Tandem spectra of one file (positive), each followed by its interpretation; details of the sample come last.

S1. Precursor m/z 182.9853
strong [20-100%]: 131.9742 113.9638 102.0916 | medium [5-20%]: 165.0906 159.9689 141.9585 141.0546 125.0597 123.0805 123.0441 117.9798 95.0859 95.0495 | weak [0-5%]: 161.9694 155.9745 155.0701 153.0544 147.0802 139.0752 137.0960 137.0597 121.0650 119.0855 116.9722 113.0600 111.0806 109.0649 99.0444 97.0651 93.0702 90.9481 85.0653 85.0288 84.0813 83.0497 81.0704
Likely iron adduct ion: FeC5H7N2O2+. RT 0.6 min.

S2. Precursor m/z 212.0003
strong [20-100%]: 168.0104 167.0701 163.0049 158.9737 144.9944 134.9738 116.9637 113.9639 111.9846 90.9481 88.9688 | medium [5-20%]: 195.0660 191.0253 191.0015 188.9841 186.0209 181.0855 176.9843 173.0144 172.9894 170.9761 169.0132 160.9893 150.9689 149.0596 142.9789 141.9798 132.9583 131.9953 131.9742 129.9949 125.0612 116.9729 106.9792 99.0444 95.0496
Likely iron adduct ion: FeC7H10NO3+. RT 0.6 min.

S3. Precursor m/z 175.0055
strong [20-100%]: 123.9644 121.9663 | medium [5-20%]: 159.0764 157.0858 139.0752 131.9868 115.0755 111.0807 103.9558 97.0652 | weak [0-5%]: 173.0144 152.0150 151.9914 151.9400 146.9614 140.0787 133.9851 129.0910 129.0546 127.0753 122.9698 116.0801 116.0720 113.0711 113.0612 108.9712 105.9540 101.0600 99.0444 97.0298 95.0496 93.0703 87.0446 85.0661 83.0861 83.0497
Candidate ion formulas, none certain: C6H7O4S+ (score 0.16, explains 30%). RT 0.6 min.

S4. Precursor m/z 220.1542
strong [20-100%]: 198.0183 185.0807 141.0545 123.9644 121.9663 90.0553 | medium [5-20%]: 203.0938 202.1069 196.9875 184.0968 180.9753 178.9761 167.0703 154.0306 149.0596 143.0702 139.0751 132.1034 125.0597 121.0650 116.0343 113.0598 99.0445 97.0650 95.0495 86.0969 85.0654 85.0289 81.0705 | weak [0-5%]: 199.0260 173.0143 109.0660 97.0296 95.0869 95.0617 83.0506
Ion formula probably C10H22NO4+. This scan alone may not settle the call. Some main peaks are unassigned, so the spectrum may be mixed. RT 0.6 min.

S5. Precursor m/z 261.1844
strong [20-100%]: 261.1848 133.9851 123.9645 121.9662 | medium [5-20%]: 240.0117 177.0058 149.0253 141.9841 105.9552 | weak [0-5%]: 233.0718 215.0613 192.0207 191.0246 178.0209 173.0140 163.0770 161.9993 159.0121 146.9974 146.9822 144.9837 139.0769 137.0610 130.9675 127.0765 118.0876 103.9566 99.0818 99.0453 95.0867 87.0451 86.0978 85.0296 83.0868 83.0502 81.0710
Ion formula probably C17H25O2+. This scan alone may not settle the call. Some main peaks are unassigned, so the spectrum may be mixed. RT 0.5 min.

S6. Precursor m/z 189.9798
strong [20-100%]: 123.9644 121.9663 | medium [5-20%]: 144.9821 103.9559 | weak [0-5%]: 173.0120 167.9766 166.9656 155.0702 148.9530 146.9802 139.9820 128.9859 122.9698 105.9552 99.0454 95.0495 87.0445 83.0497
Likely inorganic or metal-containing ion. RT 0.6 min.

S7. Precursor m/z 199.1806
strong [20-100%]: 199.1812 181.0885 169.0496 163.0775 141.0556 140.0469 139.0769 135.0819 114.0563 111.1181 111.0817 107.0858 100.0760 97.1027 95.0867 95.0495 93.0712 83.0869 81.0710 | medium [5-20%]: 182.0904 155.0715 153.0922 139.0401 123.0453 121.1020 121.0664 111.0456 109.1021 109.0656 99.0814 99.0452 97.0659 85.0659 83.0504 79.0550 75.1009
Ion formula probably C11H23N2O+. This ion alone may not settle the call. RT 0.5 min.

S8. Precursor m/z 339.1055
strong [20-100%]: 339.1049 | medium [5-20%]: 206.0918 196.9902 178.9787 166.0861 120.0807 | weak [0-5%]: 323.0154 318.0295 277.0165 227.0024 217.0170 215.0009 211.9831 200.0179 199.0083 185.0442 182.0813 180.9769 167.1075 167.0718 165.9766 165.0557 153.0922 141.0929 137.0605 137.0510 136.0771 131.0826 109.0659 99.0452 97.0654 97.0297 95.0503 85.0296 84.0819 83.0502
Small ions: 120.0807 C8H10N+, 97.0654 C6H9O+. Often a marker: 120.0807 (phenylalanine immonium); isomers are possible. RT 0.6 min.

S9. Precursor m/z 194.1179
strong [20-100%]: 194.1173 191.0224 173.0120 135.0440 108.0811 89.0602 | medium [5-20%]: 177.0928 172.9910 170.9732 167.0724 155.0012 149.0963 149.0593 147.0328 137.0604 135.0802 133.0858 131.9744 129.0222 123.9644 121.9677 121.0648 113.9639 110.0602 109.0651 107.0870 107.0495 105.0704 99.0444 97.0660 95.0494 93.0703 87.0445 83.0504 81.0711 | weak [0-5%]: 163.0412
The ion is C11H16NO2+. This scan alone may not settle the call. Some main peaks are unassigned, so the spectrum may be mixed. RT 0.5 min.

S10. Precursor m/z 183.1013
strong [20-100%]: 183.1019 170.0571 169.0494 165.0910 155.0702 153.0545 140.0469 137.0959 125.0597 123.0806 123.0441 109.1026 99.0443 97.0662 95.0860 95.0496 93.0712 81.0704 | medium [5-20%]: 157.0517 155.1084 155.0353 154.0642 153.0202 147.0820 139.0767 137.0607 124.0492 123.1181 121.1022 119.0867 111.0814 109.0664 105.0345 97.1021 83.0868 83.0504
Peaks explained: 123.0441 C7H7O2+, 95.0496 C6H7O+. Ion C10H15O3+, likely [M+H]+ of C10H14O3; structure open. RT 0.5 min.

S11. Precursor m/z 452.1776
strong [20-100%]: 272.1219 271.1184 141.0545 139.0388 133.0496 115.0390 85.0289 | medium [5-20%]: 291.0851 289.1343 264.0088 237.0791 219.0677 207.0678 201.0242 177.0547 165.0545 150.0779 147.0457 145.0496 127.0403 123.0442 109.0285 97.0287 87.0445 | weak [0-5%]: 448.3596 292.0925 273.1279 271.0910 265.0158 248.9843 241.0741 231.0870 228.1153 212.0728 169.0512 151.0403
[M+NH4]+ of C18H26O12; a weak lead is COc1cc(OC2OC(COC3OCC(O)(CO)C3O)C(O)C(O)C2O)ccc1O or something close to it. RT 0.6 min.

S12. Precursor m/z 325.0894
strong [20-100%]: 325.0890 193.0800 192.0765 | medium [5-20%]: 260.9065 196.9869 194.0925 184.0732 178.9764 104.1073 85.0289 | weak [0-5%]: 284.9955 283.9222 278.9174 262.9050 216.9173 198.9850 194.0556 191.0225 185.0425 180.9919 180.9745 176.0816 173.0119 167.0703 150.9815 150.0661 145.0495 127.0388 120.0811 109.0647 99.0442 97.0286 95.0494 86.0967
Assigned ions: 198.9850 C5H4NaO7+, 85.0289 C4H5O2+. Ion formula probably C13H18NaO8+. RT 0.6 min.

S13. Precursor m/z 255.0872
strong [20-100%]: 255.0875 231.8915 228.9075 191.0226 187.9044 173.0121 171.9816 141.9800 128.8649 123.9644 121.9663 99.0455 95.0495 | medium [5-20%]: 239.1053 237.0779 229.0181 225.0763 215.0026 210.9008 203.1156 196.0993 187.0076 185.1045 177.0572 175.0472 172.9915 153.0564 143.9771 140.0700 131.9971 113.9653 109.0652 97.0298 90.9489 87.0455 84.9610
Ion formula probably C12H15O6+. This scan alone may not settle the call. Some main peaks are unassigned, so the spectrum may be mixed. RT 0.5 min.

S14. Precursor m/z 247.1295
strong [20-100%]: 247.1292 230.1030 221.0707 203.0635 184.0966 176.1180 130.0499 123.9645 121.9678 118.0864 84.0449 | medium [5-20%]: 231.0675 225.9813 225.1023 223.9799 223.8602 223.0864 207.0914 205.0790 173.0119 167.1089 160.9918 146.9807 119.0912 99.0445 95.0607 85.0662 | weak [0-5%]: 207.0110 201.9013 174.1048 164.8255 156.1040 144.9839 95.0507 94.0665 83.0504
Ion C10H19N2O5+, likely [M+H]+ of C10H18N2O5; structure open. This scan alone may not settle the call. RT 0.5 min.
Possible structures for C10H18N2O5 [M+H]+ (probability): aspartylleucine, CC(C)CC(NC(=O)C(N)CC(=O)O)C(=O)O: 0.06; Asp-Ile, CCC(C)C(NC(=O)C(N)CC(=O)O)C(=O)O: 0.05; none of these: 0.89

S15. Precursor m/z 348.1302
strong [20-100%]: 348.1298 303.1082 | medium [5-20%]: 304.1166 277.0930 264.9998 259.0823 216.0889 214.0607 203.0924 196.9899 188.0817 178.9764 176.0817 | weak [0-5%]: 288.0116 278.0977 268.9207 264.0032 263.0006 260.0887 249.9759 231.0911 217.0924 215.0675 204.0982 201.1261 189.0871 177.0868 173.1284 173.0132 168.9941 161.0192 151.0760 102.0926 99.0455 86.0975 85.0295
Peaks explained: 303.1082 C14H15N4O4+, 216.0889 C10H10N5O+, 214.0607 C11H8N3O2+. Likely Kinetin Riboside, OCC1OC(n2cnc3c(NCc4ccco4)ncnc32)C(O)C1O or a close isomer (C15H17N5O5, [M+H]+). RT 0.6 min.
Possible structures for C15H17N5O5 [M+H]+ (probability): Kinetin Riboside, OCC1OC(n2cnc3c(NCc4ccco4)ncnc32)C(O)C1O: 0.47; CC#Cc1nc(N)c2c(C(N)=O)cn(C3OC(CO)C(O)C3O)c2n1: 0.06; none of these: 0.47

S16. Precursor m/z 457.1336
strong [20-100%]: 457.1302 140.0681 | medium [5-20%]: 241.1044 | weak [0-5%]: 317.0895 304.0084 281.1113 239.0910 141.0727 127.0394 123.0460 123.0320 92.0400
Ion formula probably C18H26NaO12+. This ion alone may not settle the call. RT 0.6 min.

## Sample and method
Listed for the study as a whole: Homo sapiens, environmental samples
Instrument: Orbitrap (Q-Exactive)
Preparation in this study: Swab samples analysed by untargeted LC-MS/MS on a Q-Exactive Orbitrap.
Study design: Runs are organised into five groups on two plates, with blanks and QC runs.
Sample: material: swab
Repository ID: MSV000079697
